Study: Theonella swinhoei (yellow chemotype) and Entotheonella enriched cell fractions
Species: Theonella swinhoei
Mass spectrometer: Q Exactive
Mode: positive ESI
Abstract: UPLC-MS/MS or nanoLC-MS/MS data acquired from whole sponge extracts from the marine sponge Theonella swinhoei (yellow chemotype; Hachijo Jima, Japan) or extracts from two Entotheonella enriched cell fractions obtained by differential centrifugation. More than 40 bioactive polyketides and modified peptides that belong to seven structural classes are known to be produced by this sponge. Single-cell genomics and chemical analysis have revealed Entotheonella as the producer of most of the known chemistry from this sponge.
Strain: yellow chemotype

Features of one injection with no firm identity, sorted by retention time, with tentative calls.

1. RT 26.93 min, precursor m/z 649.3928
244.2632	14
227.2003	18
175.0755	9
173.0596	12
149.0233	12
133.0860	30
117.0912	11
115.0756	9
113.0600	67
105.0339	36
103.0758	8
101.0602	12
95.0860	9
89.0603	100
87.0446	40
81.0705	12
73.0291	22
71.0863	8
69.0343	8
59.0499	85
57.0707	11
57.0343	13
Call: [M+K]+ of C31H62O11; a weak lead is CCCCCCCCCCCC(=O)OCCOCCOCCOCCOCCOCCOCCOCCOCCOC or something close to it. Another ion of the same compound would help confirm this. Estimated probability 0.51.

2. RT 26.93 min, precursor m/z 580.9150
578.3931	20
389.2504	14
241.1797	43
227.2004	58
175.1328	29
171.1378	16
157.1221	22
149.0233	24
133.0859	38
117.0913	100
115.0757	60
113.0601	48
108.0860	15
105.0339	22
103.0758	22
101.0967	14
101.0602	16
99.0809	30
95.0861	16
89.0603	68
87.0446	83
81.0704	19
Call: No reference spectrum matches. No formula scored well. Fragments with one fitting formula: 89.0603 C4H9O2+, 87.0446 C4H7O2+.

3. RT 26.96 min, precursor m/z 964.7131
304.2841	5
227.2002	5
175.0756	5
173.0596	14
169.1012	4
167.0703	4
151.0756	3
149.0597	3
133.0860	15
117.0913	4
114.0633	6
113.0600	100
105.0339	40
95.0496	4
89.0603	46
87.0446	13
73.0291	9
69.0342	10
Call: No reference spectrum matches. No formula scored well. Fragments with one fitting formula: 89.0603 C4H9O2+, 87.0446 C4H7O2+, 73.0291 C3H5O2+.

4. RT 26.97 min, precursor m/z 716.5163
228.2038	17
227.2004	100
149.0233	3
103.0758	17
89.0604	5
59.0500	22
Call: Assigned ions: 227.2004 C14H27O2+, 103.0758 C5H11O2+, 59.0500 C3H7O+. [M+NH4]+ of C35H70O13; a weak lead is CCCCCCCCCCCC(=O)OCCOCCOCCOCCOCCOCCOCCOCCOCCOCCOCCOC or something close to it. Estimated probability 0.64.
Candidates for C35H70O13 [M+NH4]+, with the chance of each: CCCCCCCCCCCC(=O)OCCOCCOCCOCCOCCOCCOCCOCCOCCOCCOCCOC (64%) | none of these (36%)

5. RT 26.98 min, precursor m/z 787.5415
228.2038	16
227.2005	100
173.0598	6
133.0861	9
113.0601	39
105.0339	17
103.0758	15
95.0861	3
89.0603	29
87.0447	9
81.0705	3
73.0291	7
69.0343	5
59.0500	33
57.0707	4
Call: Fragment formulas: 227.2005 C14H27O2+, 113.0601 C6H9O2+. [M+H]+ of C39H78O15; a weak lead is CCCCCCCCCCCC(=O)OCCOCCOCCOCCOCCOCCOCCOCCOCCOCCOCCOCCOCCOC or something close to it. Estimated probability 0.51.
Candidates for C39H78O15 [M+H]+, with the chance of each: CCCCCCCCCCCC(=O)OCCOCCOCCOCCOCCOCCOCCOCCOCCOCCOCCOCCOCCOC (51%) | none of these (49%)

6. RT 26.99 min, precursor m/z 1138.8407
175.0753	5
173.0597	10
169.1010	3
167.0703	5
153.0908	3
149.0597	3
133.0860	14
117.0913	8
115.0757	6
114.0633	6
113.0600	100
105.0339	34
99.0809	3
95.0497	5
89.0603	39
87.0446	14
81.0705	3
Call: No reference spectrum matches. No formula scored well. Fragments with one fitting formula: 89.0603 C4H9O2+, 87.0446 C4H7O2+.

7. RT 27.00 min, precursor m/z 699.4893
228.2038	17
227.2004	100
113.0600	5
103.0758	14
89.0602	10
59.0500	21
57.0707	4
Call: Peaks explained: 227.2004 C14H27O2+, 113.0600 C6H9O2+, 103.0758 C5H11O2+, 89.0602 C4H9O2+, 59.0500 C3H7O+. [M+H]+ of C35H70O13; a weak lead is CCCCCCCCCCCC(=O)OCCOCCOCCOCCOCCOCCOCCOCCOCCOCCOCCOC or something close to it. Estimated probability 0.68.
Candidates for C35H70O13 [M+H]+, with the chance of each: CCCCCCCCCCCC(=O)OCCOCCOCCOCCOCCOCCOCCOCCOCCOCCOCCOC (68%) | none of these (32%)

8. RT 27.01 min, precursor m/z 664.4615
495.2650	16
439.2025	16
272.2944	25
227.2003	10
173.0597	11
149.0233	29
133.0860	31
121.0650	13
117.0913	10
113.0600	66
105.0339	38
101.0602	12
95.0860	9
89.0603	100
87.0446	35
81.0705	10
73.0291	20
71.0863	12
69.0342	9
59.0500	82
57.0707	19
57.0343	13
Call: Tentative composition C34H66NO11+. The call may need more than this one scan. Estimated probability 0.55.

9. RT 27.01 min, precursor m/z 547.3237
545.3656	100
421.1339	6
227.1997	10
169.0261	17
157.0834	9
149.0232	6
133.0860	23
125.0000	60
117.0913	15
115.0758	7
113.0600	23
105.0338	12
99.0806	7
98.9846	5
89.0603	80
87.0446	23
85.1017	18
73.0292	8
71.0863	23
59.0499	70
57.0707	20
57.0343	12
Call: Tentative composition C24H52O11P+. Another ion of the same compound would help confirm this. Estimated probability 0.79.

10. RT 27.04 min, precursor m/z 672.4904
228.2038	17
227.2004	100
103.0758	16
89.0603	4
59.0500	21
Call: Likely CCCCCCCCCCCC(=O)OCCOCCOCCOCCOCCOCCOCCOCCOCCOCCOC or a close isomer (C33H66O12, [M+NH4]+). Likely class: Fatty Acyls. Estimated probability 0.71.
Candidates for C33H66O12 [M+NH4]+, with the chance of each: CCCCCCCCCCCC(=O)OCCOCCOCCOCCOCCOCCOCCOCCOCCOCCOC (71%) | none of these (29%)

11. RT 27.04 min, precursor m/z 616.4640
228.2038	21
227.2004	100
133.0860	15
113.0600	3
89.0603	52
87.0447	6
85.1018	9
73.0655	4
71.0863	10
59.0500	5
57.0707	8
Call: Assigned ions: 227.2004 C14H27O2+, 89.0603 C4H9O2+, 87.0447 C4H7O2+, 85.1018 C6H13+, 71.0863 C5H11+, 57.0707 C4H9+. Likely CCCCCCCCCCOCCOCCOCCOCCOCCOCCOCCOCCOCCOCCO or a close isomer (C30H62O11, [M+NH4]+). Estimated probability 0.74.
Candidates for C30H62O11 [M+NH4]+, with the chance of each: CCCCCCCCCCOCCOCCOCCOCCOCCOCCOCCOCCOCCOCCO (74%) | CCCCCCCCCCCCOOCCOCCOCCOCCOCCOCCOCCOCCOCCO (5%) | none of these (21%)

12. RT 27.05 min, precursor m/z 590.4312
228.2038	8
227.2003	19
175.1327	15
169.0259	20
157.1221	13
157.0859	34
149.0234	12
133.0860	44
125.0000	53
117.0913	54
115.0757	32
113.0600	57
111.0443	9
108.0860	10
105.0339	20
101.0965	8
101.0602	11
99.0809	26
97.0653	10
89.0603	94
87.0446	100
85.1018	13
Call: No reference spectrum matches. No formula scored well. Fragments with one fitting formula: 89.0603 C4H9O2+, 87.0446 C4H7O2+, 85.1018 C6H13+.

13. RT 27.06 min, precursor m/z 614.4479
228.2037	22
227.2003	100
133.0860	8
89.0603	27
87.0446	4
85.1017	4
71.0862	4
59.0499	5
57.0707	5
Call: Fragment formulas: 227.2003 C14H27O2+, 89.0603 C4H9O2+. [M+NH4]+ of C30H60O11; a weak lead is CCCCCCCCCCCC(=O)OCCOCCOCCOCCOCCOCCOCCOCCOCCO or something close to it. Likely class: Fatty Acyls. Estimated probability 0.52.
Candidates for C30H60O11 [M+NH4]+, with the chance of each: CCCCCCCCCCCC(=O)OCCOCCOCCOCCOCCOCCOCCOCCOCCO (37%) | none of these (63%)

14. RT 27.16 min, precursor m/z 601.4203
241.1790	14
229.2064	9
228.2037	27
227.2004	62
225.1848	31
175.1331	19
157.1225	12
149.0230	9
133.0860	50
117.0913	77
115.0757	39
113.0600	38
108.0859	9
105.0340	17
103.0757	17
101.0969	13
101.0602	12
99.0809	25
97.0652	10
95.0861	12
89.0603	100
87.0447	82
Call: Tentative composition C29H61O12+. The call may need more than this one scan. Estimated probability 0.52.

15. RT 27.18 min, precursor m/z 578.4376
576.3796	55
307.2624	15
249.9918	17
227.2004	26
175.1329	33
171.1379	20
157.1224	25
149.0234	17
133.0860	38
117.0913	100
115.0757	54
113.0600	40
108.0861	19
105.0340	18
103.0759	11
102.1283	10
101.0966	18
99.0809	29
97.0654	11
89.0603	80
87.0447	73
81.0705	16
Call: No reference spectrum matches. No formula scored well. Fragments with one fitting formula: 102.1283 C6H16N+, 89.0603 C4H9O2+, 87.0447 C4H7O2+, 81.0705 C6H9+.
